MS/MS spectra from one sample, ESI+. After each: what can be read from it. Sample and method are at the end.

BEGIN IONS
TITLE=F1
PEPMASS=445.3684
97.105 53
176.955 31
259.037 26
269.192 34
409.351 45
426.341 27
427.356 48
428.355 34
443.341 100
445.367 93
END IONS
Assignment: Ion formula probably C29H49O3+. A better scan would help confirm this. It comes off at 474 s.

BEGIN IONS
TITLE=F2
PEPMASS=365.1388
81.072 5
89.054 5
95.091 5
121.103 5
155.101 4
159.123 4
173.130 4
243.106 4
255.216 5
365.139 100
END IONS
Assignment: The ion is C20H22NaO5+. Another ion of the same compound would help confirm this. It comes off at 489 s.

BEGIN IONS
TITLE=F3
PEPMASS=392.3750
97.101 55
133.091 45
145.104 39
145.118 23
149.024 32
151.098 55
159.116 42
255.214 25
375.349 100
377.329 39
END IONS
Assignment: Ion formula probably C22H50NO4+. The call may need more than this one scan. It comes off at 486 s.

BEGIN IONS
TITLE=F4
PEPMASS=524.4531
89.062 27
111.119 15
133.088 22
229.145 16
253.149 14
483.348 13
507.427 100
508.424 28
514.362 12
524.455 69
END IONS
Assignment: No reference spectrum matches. No confident formula. Mass differences fit NH3 to 507.427. Fragments with one fitting formula: 111.119 C8H15+, 89.062 C4H9O2+. Commonly read as 89.062 (polyethylene glycol unit), though other structures fit. It comes off at 484 s.

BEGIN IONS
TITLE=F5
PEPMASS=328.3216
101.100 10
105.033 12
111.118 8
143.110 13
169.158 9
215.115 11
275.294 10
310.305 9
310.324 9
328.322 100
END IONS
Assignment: Ion formula probably C20H42NO2+. A better scan would help confirm this. It comes off at 476 s.

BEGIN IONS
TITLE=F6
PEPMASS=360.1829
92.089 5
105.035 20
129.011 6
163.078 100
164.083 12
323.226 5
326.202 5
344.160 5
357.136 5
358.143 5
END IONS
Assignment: [M+NH4]+ of C20H22O5; a weak lead is Di(propylene glycol) dibenzoate, CC(COCC(C)OC(=O)c1ccccc1)OC(=O)c1ccccc1 or something close to it. A better scan would help confirm this. It comes off at 566 s.
Structure candidates for C20H22O5 [M+NH4]+, most likely first: Di(propylene glycol) dibenzoate, CC(COCC(C)OC(=O)c1ccccc1)OC(=O)c1ccccc1, p=0.26; 2-(2-benzoyloxypropoxy)propyl benzoate, CC(COC(=O)c1ccccc1)OCC(C)OC(=O)c1ccccc1, p=0.09; 2-(1-benzoyloxypropan-2-yloxy)propyl benzoate, CC(COC(=O)c1ccccc1)OC(C)COC(=O)c1ccccc1, p=0.08; 3-(3-benzoyloxypropoxy)propyl benzoate, O=C(OCCCOCCCOC(=O)c1ccccc1)c1ccccc1, p=0.06; other, p=0.51

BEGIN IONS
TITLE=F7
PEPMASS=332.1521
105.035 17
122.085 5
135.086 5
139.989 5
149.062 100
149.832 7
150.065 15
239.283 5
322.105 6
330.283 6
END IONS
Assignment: Ion formula probably C18H22NO5+. It comes off at 497 s.

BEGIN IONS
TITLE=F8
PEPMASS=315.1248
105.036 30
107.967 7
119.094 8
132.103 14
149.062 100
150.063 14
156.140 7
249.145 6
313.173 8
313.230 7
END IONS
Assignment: [M+H]+ of C18H18O5; best candidate, uncertain: Diethylene glycol dibenzoate, O=C(OCCOCCOC(=O)c1ccccc1)c1ccccc1. A better scan would help confirm this. It comes off at 564 s.
Structure candidates for C18H18O5 [M+H]+, most likely first: Diethylene glycol dibenzoate, O=C(OCCOCCOC(=O)c1ccccc1)c1ccccc1, p=0.59; other, p=0.41

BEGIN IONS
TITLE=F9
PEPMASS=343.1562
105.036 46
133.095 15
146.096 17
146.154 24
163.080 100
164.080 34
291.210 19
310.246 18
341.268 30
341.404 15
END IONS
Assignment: Ion formula probably C20H23O5+. Some main peaks are unassigned, so the spectrum may be mixed. It comes off at 567 s.

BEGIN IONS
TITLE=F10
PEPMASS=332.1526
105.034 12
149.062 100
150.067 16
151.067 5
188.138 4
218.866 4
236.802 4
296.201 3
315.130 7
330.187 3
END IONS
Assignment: The ion is C18H22NO5+. A better scan would help confirm this. It comes off at 538 s.
Structure candidates for C18H18O5 [M+NH4]+, most likely first: Diethylene glycol dibenzoate, O=C(OCCOCCOC(=O)c1ccccc1)c1ccccc1, p=0.30; other, p=0.70

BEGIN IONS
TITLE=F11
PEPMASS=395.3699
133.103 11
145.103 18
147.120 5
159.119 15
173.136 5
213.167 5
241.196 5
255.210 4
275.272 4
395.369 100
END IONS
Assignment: Fragments: 159.119 C12H15+, 145.103 C11H13+. Ion formula probably C29H47+. Class: Steroids and steroid derivatives. It comes off at 512 s.
Structure candidates, most likely first: Ikshusterol, CCC(CCC(C)C1CCC2C3C(O)C=C4CC(O)CCC4(C)C3CCC12C)C(C)C as [M+H-2H2O]+, p=0.19; Stigmast-4-ene-3,6-diol, CCC(CCC(C)C1CCC2C3CC(O)C4=CC(O)CCC4(C)C3CCC12C)C(C)C as [M+H-2H2O]+, p=0.04; CCC(CCC(C)C1CCC2C3C=CC4=CC=CCC4(C)C3CCC12C)C(C)C as [M+H]+, p=0.04; other, p=0.73

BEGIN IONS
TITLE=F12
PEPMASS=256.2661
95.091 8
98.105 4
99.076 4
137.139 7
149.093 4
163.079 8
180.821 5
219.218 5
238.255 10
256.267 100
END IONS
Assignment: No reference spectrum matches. No confident formula. Mass differences fit H2O to 238.255. It comes off at 480 s.

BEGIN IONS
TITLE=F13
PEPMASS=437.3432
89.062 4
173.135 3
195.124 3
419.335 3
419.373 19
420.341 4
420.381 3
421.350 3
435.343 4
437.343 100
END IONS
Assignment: Ion formula probably C30H45O2+. Another ion of the same compound would help confirm this. It comes off at 486 s.

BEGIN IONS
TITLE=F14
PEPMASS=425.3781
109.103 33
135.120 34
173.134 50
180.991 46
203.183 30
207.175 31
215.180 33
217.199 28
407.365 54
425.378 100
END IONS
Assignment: Fragment formulas: 215.180 C16H23+, 207.175 C14H23O+, 173.134 C13H17+, 109.103 C8H13+. Ion formula probably C30H49O+. It comes off at 477 s.

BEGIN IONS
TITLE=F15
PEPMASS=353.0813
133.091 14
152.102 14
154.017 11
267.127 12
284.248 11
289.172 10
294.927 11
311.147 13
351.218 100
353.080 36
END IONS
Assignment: Ion formula probably C18H18KO5+. Another ion of the same compound would help confirm this. Some main peaks are unassigned, so the spectrum may be mixed. It comes off at 593 s.

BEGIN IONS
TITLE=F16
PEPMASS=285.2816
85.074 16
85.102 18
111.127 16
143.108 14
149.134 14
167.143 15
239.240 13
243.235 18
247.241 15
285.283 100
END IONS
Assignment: Ion formula probably C18H37O2+. It comes off at 495 s.

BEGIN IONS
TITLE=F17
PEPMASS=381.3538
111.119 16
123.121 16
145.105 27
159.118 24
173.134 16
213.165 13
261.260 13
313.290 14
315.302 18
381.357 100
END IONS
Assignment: Ion formula probably C28H45+. A better scan would help confirm this. It comes off at 497 s.

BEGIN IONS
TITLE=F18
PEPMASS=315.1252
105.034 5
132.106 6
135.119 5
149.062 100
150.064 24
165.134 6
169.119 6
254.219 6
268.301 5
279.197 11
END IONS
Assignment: Fragments: 149.062 C9H9O2+, 105.034 C7H5O+. [M+H]+ of C18H18O5; a weak lead is Diethylene glycol dibenzoate, O=C(OCCOCCOC(=O)c1ccccc1)c1ccccc1 or something close to it. It comes off at 530 s.
Structure candidates for C18H18O5 [M+H]+, most likely first: Diethylene glycol dibenzoate, O=C(OCCOCCOC(=O)c1ccccc1)c1ccccc1, p=0.43; other, p=0.57

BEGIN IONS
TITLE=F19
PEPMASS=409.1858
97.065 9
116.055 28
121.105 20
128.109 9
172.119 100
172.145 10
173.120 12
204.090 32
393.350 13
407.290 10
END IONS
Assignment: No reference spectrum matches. No confident formula. It comes off at 489 s.

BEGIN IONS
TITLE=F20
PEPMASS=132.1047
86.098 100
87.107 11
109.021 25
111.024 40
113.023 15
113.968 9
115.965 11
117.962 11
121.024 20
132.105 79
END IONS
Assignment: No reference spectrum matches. No confident formula. Mass differences fit CH2O2 to 86.098. Fragments with one fitting formula: 86.098 C5H12N+. Commonly read as 86.098 (leucine or isoleucine immonium), though other structures fit. It comes off at 473 s.

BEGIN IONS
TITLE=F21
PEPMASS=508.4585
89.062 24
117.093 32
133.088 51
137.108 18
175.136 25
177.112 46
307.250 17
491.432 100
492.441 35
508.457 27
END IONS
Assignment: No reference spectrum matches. No confident formula. Mass differences fit NH3 to 491.432. Fragments with one fitting formula: 89.062 C4H9O2+. Commonly read as 89.062 (polyethylene glycol unit), though other structures fit. It comes off at 520 s.

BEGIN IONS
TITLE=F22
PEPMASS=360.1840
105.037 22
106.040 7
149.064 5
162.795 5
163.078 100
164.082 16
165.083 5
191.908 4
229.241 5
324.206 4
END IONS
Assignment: Ion formula probably C20H26NO5+. A better scan would help confirm this. It comes off at 587 s.

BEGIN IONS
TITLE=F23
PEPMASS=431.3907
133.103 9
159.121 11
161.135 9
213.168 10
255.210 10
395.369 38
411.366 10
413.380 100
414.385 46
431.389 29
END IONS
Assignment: Ion formula probably C29H51O2+. It comes off at 478 s.

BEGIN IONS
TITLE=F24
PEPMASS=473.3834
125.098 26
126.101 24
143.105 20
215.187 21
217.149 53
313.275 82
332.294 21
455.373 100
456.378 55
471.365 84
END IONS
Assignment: The ion is C27H53O6+. A better scan would help confirm this. It comes off at 475 s.

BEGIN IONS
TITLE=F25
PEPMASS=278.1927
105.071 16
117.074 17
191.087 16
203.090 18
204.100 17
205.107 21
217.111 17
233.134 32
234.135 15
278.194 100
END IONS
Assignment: The ion is C20H24N+. It comes off at 568 s.

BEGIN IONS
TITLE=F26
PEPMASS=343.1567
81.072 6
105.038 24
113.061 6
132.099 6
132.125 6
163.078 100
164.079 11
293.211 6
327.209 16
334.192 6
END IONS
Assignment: [M+H]+ of C20H22O5; best candidate, uncertain: Di(propylene glycol) dibenzoate, CC(COCC(C)OC(=O)c1ccccc1)OC(=O)c1ccccc1. It comes off at 487 s.
Structure candidates for C20H22O5 [M+H]+, most likely first: Di(propylene glycol) dibenzoate, CC(COCC(C)OC(=O)c1ccccc1)OC(=O)c1ccccc1, p=0.63; 2-(2-benzoyloxypropoxy)propyl benzoate, CC(COC(=O)c1ccccc1)OCC(C)OC(=O)c1ccccc1, p=0.09; 3-(3-benzoyloxypropoxy)propyl benzoate, O=C(OCCCOCCCOC(=O)c1ccccc1)c1ccccc1, p=0.06; other, p=0.22

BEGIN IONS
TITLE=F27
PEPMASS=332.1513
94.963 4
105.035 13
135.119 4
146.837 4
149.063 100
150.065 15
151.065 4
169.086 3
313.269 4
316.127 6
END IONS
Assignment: [M+NH4]+ of C18H18O5; best candidate, uncertain: Diethylene glycol dibenzoate, O=C(OCCOCCOC(=O)c1ccccc1)c1ccccc1. A better scan would help confirm this. It comes off at 568 s.
Structure candidates for C18H18O5 [M+NH4]+, most likely first: Diethylene glycol dibenzoate, O=C(OCCOCCOC(=O)c1ccccc1)c1ccccc1, p=0.69; other, p=0.31

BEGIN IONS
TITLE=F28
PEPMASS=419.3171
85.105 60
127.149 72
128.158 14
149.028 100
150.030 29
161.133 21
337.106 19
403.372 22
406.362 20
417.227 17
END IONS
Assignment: Ion formula probably C26H43O4+. Some main peaks are unassigned, so the spectrum may be mixed. It comes off at 528 s.

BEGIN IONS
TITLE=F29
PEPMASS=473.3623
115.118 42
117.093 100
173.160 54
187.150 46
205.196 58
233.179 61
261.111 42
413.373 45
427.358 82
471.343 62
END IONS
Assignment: The ion is C30H49O4+. A better scan would help confirm this. It comes off at 483 s.

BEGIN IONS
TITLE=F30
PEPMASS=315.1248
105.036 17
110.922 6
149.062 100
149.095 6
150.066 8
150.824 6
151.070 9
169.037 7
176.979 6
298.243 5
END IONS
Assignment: [M+H]+ of C18H18O5; best candidate, uncertain: Diethylene glycol dibenzoate, O=C(OCCOCCOC(=O)c1ccccc1)c1ccccc1. It comes off at 493 s.
Structure candidates for C18H18O5 [M+H]+, most likely first: Diethylene glycol dibenzoate, O=C(OCCOCCOC(=O)c1ccccc1)c1ccccc1, p=0.54; other, p=0.46

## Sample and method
Organism or sample type: Homo sapiens
Acquired on: maXis
Preparation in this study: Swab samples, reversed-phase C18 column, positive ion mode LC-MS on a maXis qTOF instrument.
Study design: Skin and body-site metabolomes of human volunteers (surfers) sampled at several body sites. Each volunteer was swabbed at up to nine body sites, allowing comparison of metabolite profiles between body sites.
Method: C18 column, positive mode, maXis
Material: skin swab, hand
Dataset: Surferbiome Morocco
Accession: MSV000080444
